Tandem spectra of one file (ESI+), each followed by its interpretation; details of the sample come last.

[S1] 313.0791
313.0795   446 <precursor> | 269.0898   999 <C13H14N2NaO3+ loss of CO2> | 227.0801   96 <C11H12N2NaO2+ loss of C3H2O3> | 181.0729   184 <C10H10N2Na+> | 161.0122   71 | 143.0016   21 | 127.0004   23 | 123.0418   22 | 71.0861   36
Annotation: [M+Na]+ of C14H14N2O5; probably Malonyltryptophan, O=C(O)CC(=O)NC(Cc1c[nH]c2ccccc12)C(=O)O or a near isomer. Likely class: Carboxylic acids and derivatives. Retention 15.7 min.
Candidates for C14H14N2O5 [M+Na]+, with the chance of each: 0.46 Malonyltryptophan, O=C(O)CC(=O)NC(Cc1c[nH]c2ccccc12)C(=O)O; 0.54 other

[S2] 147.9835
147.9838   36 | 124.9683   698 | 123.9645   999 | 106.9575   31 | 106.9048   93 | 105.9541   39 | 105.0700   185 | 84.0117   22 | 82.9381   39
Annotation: Reads as inorganic or metal-containing ion. Retention 15.3 min.

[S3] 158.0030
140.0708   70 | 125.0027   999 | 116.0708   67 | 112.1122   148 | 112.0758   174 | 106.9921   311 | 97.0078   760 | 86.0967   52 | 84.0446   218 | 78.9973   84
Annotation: No formula scored well. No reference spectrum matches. Retention 15.8 min.

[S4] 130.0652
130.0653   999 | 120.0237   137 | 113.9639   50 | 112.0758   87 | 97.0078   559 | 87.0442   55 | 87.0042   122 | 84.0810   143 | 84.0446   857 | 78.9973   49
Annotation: Tentative composition C9H8N+. This spectrum alone may not be enough to confirm it. Some main peaks are unassigned, so the spectrum may be mixed. Retention 15.7 min.

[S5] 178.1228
178.1229   999 <precursor> | 119.0493   837 <C8H7O+ loss of C3H9N> | 91.0543   466 <C7H7+ loss of C4H9NO>
Annotation: The ion is C11H16NO+. Retention 15.4 min.
Candidates for C11H16NO [M]+, with the chance of each: 0.28 trimethyl(phenacyl)azanium, C[N+](C)(C)CC(=O)c1ccccc1; 0.18 (2-formylphenyl)methyl-trimethylazanium, C[N+](C)(C)Cc1ccccc1C=O; 0.13 [(E)-2-(4-hydroxyphenyl)ethenyl]-trimethylazanium, C[N+](C)(C)C=Cc1ccc(O)cc1; 0.05 trimethyl-(4-methylbenzoyl)azanium, Cc1ccc(C(=O)[N+](C)(C)C)cc1; 0.36 other

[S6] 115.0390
115.0391   999 <precursor> | 97.0649   39 | 92.9482   65 | 91.9997   71 | 87.0442   723 <C4H7O2+ loss of CO> | 80.0346   46 | 74.9379   70 | 72.9374   42 | 72.0282   60 | 71.0295   270
Annotation: Ion C5H7O3+, likely [M+H]+ of C5H6O3; structure open. Retention 15.6 min.

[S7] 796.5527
796.5568   999 <precursor> | 629.7987   61 | 523.5508   65 | 462.3563   360 <C26H49NNaO4+> | 409.9192   62 | 296.9799   65 | 292.2245   100 <C16H31NNaO2+> | 227.2002   488 <C14H27O2+> | 170.9052   51
Annotation: Tentatively Rhizoleucinoside, CCCCCCCC(CC(=O)NC(CO)CC(C)C)OC(=O)CC(CCCCCCC)OC(=O)CC(CCCCCCC)OC1OC(C)C(O)C(O)C1O or a related isomer (C42H79NO11, [M+Na]+). Likely class: Fatty Acyls. This scan alone may not settle the call. Retention 14.9 min.
Candidates for C42H79NO11 [M+Na]+, with the chance of each: 0.58 Rhizoleucinoside, CCCCCCCC(CC(=O)NC(CO)CC(C)C)OC(=O)CC(CCCCCCC)OC(=O)CC(CCCCCCC)OC1OC(C)C(O)C(O)C1O; 0.42 other

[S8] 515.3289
515.3302   170 <precursor> | 459.2665   560 <C27H40O4P+ loss of C4H8> | 403.2038   999 <C23H32O4P+> | 347.1418   455 <C19H24O4P+> | 291.1082   27 | 291.0778   438 <C15H16O4P+> | 215.0466   68 <C9H12O4P+> | 197.0364   246 <C9H10O3P+> | 147.1170   24 | 91.0543   24
Annotation: Ion C31H48O4P+, likely [M+H]+ of C31H47O4P; structure open. Retention 14.5 min.

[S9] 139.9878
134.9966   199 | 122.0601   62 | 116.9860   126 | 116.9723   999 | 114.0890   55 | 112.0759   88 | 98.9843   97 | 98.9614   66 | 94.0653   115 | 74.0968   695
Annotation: Reads as inorganic or metal-containing ion. This scan alone may not settle the call. Retention 15.7 min.

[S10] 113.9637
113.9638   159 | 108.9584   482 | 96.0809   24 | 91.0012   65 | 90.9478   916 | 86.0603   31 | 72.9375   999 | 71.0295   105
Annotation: Reads as iron adduct ion (FeC2H4NO+). Retention 15.8 min.

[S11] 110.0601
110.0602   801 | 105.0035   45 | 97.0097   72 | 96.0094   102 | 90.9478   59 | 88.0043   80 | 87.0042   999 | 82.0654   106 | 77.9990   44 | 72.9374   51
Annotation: The ion is C6H8NO+. This scan alone may not settle the call. Some main peaks are unassigned, so the spectrum may be mixed. Retention 15.7 min.

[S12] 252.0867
206.0815   743 <C11H12NO3+ loss of CH2O2> | 188.0708   240 <C11H10NO2+ loss of CH2O2 + H2O> | 166.0865   23 | 146.0602   175 <C9H8NO+> | 136.0617   22 | 130.0652   43 <C9H8N+> | 120.0809   999 <C8H10N+ phenylalanine immonium> | 118.0653   84 <C8H8N+> | 104.1071   122 | 103.0543   42 <C8H7+>
Annotation: [M+H]+ of C12H13NO5, probably n-carboxyacetyl-d-phenylalanine, O=C(O)CC(=O)NC(Cc1ccccc1)C(=O)O. Likely class: Carboxylic acids and derivatives. Retention 15.6 min.
Candidates for C12H13NO5 [M+H]+, with the chance of each: 0.75 n-carboxyacetyl-d-phenylalanine, O=C(O)CC(=O)NC(Cc1ccccc1)C(=O)O; 0.25 other

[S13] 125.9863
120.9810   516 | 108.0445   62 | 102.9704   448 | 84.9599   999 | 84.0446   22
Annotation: Reads as calcium adduct ion (CaC3H4NO2+). Retention 15.7 min.

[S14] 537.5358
537.5359   63 <precursor> | 299.3052   218 <C18H39N2O+> | 282.2791   999 <C18H36NO+> | 281.2950   271 <C18H37N2+>
Annotation: [M+H]+ of C34H68N2O2; probably N-[2-(hexadecanoylamino)ethyl]hexadecanamide, CCCCCCCCCCCCCCCC(=O)NCCNC(=O)CCCCCCCCCCCCCCC or a near isomer. Likely class: Fatty Acyls. Retention 14.8 min.
Candidates for C34H68N2O2 [M+H]+, with the chance of each: 0.73 N-[2-(hexadecanoylamino)ethyl]hexadecanamide, CCCCCCCCCCCCCCCC(=O)NCCNC(=O)CCCCCCCCCCCCCCC; 0.04 2-hexyl-N-[2-(2-hexyldecanoylamino)ethyl]decanamide, CCCCCCCCC(CCCCCC)C(=O)NCCNC(=O)C(CCCCCC)CCCCCCCC; 0.23 other

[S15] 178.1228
178.1228   999 <precursor> | 119.0493   760 <C8H7O+ loss of C3H9N> | 91.0544   403 <C7H7+ loss of C4H9NO>
Annotation: The ion is C11H16NO+. Retention 15.3 min.
Candidates for C11H16NO [M]+, with the chance of each: 0.28 trimethyl(phenacyl)azanium, C[N+](C)(C)CC(=O)c1ccccc1; 0.18 (2-formylphenyl)methyl-trimethylazanium, C[N+](C)(C)Cc1ccccc1C=O; 0.13 [(E)-2-(4-hydroxyphenyl)ethenyl]-trimethylazanium, C[N+](C)(C)C=Cc1ccc(O)cc1; 0.05 trimethyl-(4-methylbenzoyl)azanium, Cc1ccc(C(=O)[N+](C)(C)C)cc1; 0.36 other

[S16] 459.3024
403.2424   121 | 354.2285   93 | 347.1788   999 <C20H28O3P+> | 345.7872   82 | 291.1143   537 <C16H20O3P+> | 255.0160   66 | 235.0521   710 <C12H12O3P+> | 228.8505   84 | 147.9110   71 | 95.0491   95
Annotation: Ion C28H44O3P+, likely [M+H]+ of C28H43O3P; structure open. Likely class: Benzene and substituted derivatives. Retention 14.9 min.
Candidates for C28H43O3P [M+H]+, with the chance of each: 0.49 bis(2,4-ditert-butylphenyl) hydrogen phosphite, CC(C)(C)c1ccc(OP(O)Oc2ccc(C(C)(C)C)cc2C(C)(C)C)c(C(C)(C)C)c1; 0.03 bis(3,5-ditert-butylphenyl) hydrogen phosphite, CC(C)(C)c1cc(OP(O)Oc2cc(C(C)(C)C)cc(C(C)(C)C)c2)cc(C(C)(C)C)c1; 0.03 bis(3,4-ditert-butylphenyl) hydrogen phosphite, CC(C)(C)c1ccc(OP(O)Oc2ccc(C(C)(C)C)c(C(C)(C)C)c2)cc1C(C)(C)C; 0.45 other

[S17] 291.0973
245.0923   884 <C13H13N2O3+ loss of CH2O2> | 227.0819   652 <C13H11N2O2+ loss of CH2O2 + H2O> | 188.0708   516 <C11H10NO2+> | 185.0712   472 <C11H9N2O+> | 184.0760   238 <C12H10NO+> | 170.0603   360 <C11H8NO+> | 159.0920   999 <C10H11N2+> | 146.0602   190 <C9H8NO+> | 132.0809   280 <C9H10N+> | 130.0653   949 <C9H8N+>
Annotation: [M+H]+ of C14H14N2O5; best candidate, uncertain: Malonyltryptophan, O=C(O)CC(=O)NC(Cc1c[nH]c2ccccc12)C(=O)O. Likely class: Carboxylic acids and derivatives. Retention 15.7 min.
Candidates for C14H14N2O5 [M+H]+, with the chance of each: 0.52 Malonyltryptophan, O=C(O)CC(=O)NC(Cc1c[nH]c2ccccc12)C(=O)O; 0.48 other

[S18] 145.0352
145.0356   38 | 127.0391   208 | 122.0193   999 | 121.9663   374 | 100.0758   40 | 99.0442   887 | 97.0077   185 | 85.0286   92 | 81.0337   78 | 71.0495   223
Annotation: Low-mass fragments fit 99.0442 C5H7O2+, 85.0286 C4H5O2+. No formula scored well. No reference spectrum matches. Retention 15.6 min.

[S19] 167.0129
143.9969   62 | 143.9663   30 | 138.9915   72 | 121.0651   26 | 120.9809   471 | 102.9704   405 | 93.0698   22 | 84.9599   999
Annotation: Reads as inorganic or metal-containing ion. Retention 15.6 min.

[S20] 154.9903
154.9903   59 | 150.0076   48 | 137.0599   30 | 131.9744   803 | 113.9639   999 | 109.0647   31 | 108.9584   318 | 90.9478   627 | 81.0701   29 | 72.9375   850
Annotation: Reads as inorganic or metal-containing ion. Retention 15.6 min.

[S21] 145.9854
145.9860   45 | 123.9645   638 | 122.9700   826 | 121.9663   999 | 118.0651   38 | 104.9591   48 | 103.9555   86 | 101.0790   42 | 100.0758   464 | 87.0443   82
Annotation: Reads as inorganic or metal-containing ion. Retention 15.4 min.

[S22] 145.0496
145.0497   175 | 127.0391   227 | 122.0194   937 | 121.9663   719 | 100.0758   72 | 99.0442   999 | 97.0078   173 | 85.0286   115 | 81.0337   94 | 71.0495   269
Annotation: The ion is C6H9O4+. This scan alone may not settle the call. Some main peaks are unassigned, so the spectrum may be mixed. Retention 15.6 min.

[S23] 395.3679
395.3678   999 <precursor> | 159.1169   340 <C12H15+> | 147.1169   274 <C11H15+> | 145.1016   431 <C11H13+> | 133.1013   309 <C10H13+> | 109.1016   284 <C8H13+> | 105.0703   230 <C8H9+> | 95.0855   437 <C7H11+> | 81.0702   511 <C6H9+> | 71.0860   180 <C5H11+>
Annotation: Ion C29H47+, likely [M+H-2H2O]+ of C29H50O2; structure open. Likely class: Steroids and steroid derivatives. Retention 14.7 min.

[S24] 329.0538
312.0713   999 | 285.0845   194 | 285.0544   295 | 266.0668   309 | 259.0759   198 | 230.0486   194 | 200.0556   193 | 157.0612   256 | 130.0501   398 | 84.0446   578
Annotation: Low-mass fragments fit 157.0612 C6H9N2O3+, 130.0501 C5H8NO3+, 84.0446 C4H6NO+. No formula scored well. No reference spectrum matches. Retention 15.6 min.

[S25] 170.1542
170.1541   487 <precursor> | 128.7500   29 | 128.1436   999 <C8H18N+ loss of C2H2O> | 111.1169   123 <C8H15+ loss of C2H5NO> | 90.4406   29 | 72.2959   22
Annotation: Ion C10H20NO+, likely [M+H]+ of C10H19NO; structure open. Retention 14.8 min.

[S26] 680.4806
663.4501   385 | 607.3958   643 | 551.3319   420 | 495.2666   999 <C30H40O4P+> | 494.5421   62 | 439.2025   598 <C26H32O4P+> | 383.1415   536 <C22H24O4P+> | 327.0777   595 <C18H16O4P+> | 251.0423   56 | 147.1157   56
Annotation: [M+NH4]+ of C42H63O4P, probably Tris(2,4-di-tert-butylphenyl)phosphate, CC(C)(C)c1ccc(OP(=O)(Oc2ccc(C(C)(C)C)cc2C(C)(C)C)Oc2ccc(C(C)(C)C)cc2C(C)(C)C)c(C(C)(C)C)c1. Likely class: Organic phosphoric acids and derivatives. Retention 14.5 min.
Candidates for C42H63O4P [M+NH4]+, with the chance of each: 0.83 Tris(2,4-di-tert-butylphenyl)phosphate, CC(C)(C)c1ccc(OP(=O)(Oc2ccc(C(C)(C)C)cc2C(C)(C)C)Oc2ccc(C(C)(C)C)cc2C(C)(C)C)c(C(C)(C)C)c1; 0.17 other

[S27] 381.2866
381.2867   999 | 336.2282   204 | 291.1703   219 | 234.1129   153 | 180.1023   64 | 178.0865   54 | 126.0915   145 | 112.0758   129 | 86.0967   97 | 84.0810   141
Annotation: Mass differences fit C2H7N to 336.2282. Low-mass fragments fit 126.0915 C7H12NO+, 112.0758 C6H10NO+, 86.0967 C5H12N+, 84.0810 C5H10N+. Ranked ion formulas (unconfirmed): C20H37N4O3+ (score 0.20, explains 80%). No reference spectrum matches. Retention 15.5 min.

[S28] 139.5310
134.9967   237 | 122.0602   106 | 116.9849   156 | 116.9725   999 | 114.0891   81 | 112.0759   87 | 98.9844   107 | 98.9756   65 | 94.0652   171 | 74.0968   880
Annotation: No formula scored well. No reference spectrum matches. Retention 15.8 min.

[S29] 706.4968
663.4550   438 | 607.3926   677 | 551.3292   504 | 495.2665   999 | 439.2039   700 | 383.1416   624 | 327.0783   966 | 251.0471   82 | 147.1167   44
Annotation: Ranked ion formulas (unconfirmed): C44H69NO4P+ (score 0.11, explains 97%). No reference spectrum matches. Retention 14.5 min.

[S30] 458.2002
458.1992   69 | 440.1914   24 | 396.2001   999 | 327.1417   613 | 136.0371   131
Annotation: Ranked ion formulas (unconfirmed): C25H32NO5S+ (score 0.83, explains 100%). If right, neutral C25H31NO5S, [M+H]+. If C25H32NO5S+: fragment formulas: 396.2001 C24H30NO2S+, 327.1417 C20H23O2S+. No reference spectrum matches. Retention 15.6 min.

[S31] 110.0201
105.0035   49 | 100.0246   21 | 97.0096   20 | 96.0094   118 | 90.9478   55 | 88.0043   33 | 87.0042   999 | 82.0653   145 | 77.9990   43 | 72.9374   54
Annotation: Reads as magnesium adduct ion (MgC2H4N3O+). Retention 15.8 min.

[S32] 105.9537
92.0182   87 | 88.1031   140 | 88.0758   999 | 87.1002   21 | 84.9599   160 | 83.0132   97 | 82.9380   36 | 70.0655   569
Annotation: No formula scored well. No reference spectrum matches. Retention 15.5 min.

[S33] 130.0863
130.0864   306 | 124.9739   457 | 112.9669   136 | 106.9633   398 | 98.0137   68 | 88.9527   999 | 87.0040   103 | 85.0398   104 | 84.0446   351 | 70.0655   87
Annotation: Ion C6H12NO2+, likely [M+H]+ of C6H11NO2; structure open. Some main peaks are unassigned, so the spectrum may be mixed. Retention 15.5 min.

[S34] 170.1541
170.1539   436 <precursor> | 152.0715   22 | 128.1435   999 <C8H18N+ loss of C2H2O> | 111.1171   100 <C8H15+ loss of C2H5NO> | 93.0860   23 | 71.0540   23
Annotation: Ion C10H20NO+, likely [M+H]+ of C10H19NO; structure open. Retention 14.6 min.
Candidates for C10H19NO [M+H]+, with the chance of each: 0.12 N-oct-7-enylacetamide, C=CCCCCCCNC(C)=O; 0.88 other

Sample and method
Organism or sample type: Solanum lycopersicum
Instrument: Q Exactive
Sample metadata: method: Scherzo column, positive ESI, Q Exactive; material: Locular Tissue; extract: methanol-water (1:1)
Data set: Tomato Endophyte Positive Mode
